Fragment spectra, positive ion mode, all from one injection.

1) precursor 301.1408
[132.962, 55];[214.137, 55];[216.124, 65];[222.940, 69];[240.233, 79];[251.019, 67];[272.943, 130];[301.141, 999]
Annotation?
Best ion formula, uncertain: C16H22NaO4+.

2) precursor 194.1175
[58.066, 156] (C3H8N+);[84.960, 289];[102.971, 48];[107.050, 28] (C7H7O+);[135.044, 490] (C8H7O2+);[194.118, 999] (C11H16NO2+ precursor)
Identity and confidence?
Tentatively (4-carboxyphenyl)methyl-trimethylazanium, C[N+](C)(C)Cc1ccc(C(=O)O)cc1 (C11H16NO2, [M]+).
Candidates for C11H16NO2 [M]+, with the chance of each: (4-carboxyphenyl)methyl-trimethylazanium, C[N+](C)(C)Cc1ccc(C(=O)O)cc1: 0.53; (3-carboxyphenyl)methyl-trimethylazanium, C[N+](C)(C)Cc1cccc(C(=O)O)c1: 0.05; something else: 0.42

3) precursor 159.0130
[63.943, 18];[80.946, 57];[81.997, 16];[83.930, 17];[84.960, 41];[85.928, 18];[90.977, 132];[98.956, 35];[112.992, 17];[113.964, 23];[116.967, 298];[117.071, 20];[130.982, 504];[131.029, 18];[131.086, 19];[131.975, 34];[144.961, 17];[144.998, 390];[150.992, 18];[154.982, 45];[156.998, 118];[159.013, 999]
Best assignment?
Reads as inorganic or metal-containing ion.

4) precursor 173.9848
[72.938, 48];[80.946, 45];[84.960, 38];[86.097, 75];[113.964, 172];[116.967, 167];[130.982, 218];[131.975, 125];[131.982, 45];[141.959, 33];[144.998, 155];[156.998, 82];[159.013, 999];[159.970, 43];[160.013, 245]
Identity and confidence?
Reads as inorganic or metal-containing ion.

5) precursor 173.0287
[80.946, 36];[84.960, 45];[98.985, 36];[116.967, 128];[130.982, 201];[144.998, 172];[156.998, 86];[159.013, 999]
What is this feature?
Reads as magnesium adduct ion (MgC4H6N4ONa+).

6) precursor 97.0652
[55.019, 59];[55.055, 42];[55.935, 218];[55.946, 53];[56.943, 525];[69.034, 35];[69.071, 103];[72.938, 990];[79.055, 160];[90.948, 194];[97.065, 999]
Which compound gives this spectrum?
Losses from the precursor: H2O to 79.055, CO to 69.071. Fragments with one fitting formula: 79.055 C6H7+.

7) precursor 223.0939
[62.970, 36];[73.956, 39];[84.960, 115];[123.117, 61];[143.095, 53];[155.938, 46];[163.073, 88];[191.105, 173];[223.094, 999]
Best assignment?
Best ion formula, uncertain: C10H16NaO4+.

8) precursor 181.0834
[84.961, 99];[121.102, 37];[123.042, 999] (C5H8NaO2+);[123.081, 61] (C8H11O+);[139.076, 32];[149.024, 35];[158.017, 33];[159.013, 101];[163.039, 41];[181.084, 626] (C8H14NaO3+ precursor)
What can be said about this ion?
Best ion formula, uncertain: C8H14NaO3+.
Candidates for C8H14O3 [M+Na]+, with the chance of each: 1-hydroxypropyl 2-methylbut-2-enoate, CC=C(C)C(=O)OC(O)CC: 0.27; 4-hydroxy-4-methylheptane-2,6-dione, CC(=O)CC(C)(O)CC(C)=O: 0.09; 1-hydroxypropyl 3-methylbut-2-enoate, CCC(O)OC(=O)C=C(C)C: 0.07; 6-hydroxy-6-methylheptane-2,4-dione, CC(=O)CC(=O)CC(C)(C)O: 0.06; something else: 0.51

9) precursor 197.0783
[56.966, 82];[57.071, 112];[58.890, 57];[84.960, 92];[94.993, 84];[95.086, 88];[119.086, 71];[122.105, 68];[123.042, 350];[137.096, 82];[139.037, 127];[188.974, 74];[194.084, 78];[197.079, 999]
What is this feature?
Best ion formula, uncertain: C8H14NaO4+.

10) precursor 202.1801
[62.061, 144] (C2H8NO+);[84.960, 23];[85.065, 32] (C5H9O+);[102.092, 440] (C5H12NO+);[123.117, 26] (C9H15+);[146.118, 22] (C7H16NO2+);[202.181, 999] (C11H24NO2+ precursor)
Annotation?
[M+H]+ of C11H23NO2, probably 4-Hydroxy-1-(2-hydroxyethyl)-2,2,6,6-tetramethylpiperidine, CC1(C)CC(O)CC(C)(C)N1CCO. Class: Piperidines.
Candidates for C11H23NO2 [M+H]+, with the chance of each: 4-Hydroxy-1-(2-hydroxyethyl)-2,2,6,6-tetramethylpiperidine, CC1(C)CC(O)CC(C)(C)N1CCO: 0.78; 1-(2-hydroxyethyl)-2,2,5,6-tetramethylpiperidin-4-ol, CC1C(O)CC(C)(C)N(CCO)C1C: 0.04; 1-(2-hydroxyethyl)-2,2,5,5-tetramethylpiperidin-4-ol, CC1(C)CN(CCO)C(C)(C)CC1O: 0.04; something else: 0.14

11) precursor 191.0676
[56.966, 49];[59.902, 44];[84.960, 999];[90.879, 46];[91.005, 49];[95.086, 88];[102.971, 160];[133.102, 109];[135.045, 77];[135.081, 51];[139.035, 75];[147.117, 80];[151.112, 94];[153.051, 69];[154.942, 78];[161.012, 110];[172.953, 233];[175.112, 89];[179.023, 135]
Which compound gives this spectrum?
Fragments with one fitting formula: 135.081 C9H11O+, 95.086 C7H11+.

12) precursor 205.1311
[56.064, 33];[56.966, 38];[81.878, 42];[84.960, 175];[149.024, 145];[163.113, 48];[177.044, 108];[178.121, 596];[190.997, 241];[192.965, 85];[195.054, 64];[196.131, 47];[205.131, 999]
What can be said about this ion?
Best ion formula, uncertain: C10H18N2NaO+.

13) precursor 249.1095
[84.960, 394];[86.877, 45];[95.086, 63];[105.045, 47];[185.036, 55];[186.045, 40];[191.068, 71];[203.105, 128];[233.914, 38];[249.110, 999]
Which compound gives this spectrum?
Best ion formula, uncertain: C12H18NaO4+. This spectrum alone may not be enough to confirm it.

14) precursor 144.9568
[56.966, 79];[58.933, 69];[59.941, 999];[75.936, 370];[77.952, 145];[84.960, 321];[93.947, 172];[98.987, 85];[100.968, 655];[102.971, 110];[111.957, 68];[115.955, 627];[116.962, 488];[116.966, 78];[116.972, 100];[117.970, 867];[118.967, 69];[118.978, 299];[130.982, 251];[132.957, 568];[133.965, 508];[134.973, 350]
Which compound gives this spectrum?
Reads as inorganic or metal-containing ion.

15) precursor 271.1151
[57.071, 134] (C4H9+);[84.960, 426];[92.001, 156];[94.040, 159];[123.042, 223] (C5H8NaO2+);[125.021, 228] (C4H6NaO3+);[137.058, 175] (C6H10NaO2+);[197.079, 451] (C8H14NaO4+);[260.933, 280];[271.116, 999] (C11H20NaO6+ precursor)
Which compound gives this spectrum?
Best ion formula, uncertain: C11H20NaO6+. This spectrum alone may not be enough to confirm it.

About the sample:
Acquired on: Q Exactive
Preparation in this study: Commercial chemical standards in 96-well plate, positive-mode ESI, Q Exactive Orbitrap LC-MS/MS.
Sample metadata: material: GLYCEROL 3-PHOSPHATE; method: positive ESI, Q Exactive Orbitrap; run type: standard
Study: MSMS-Chooser - GNPS00005
Keywords: MSMS-Chooser, Chemical Standards, GNPS
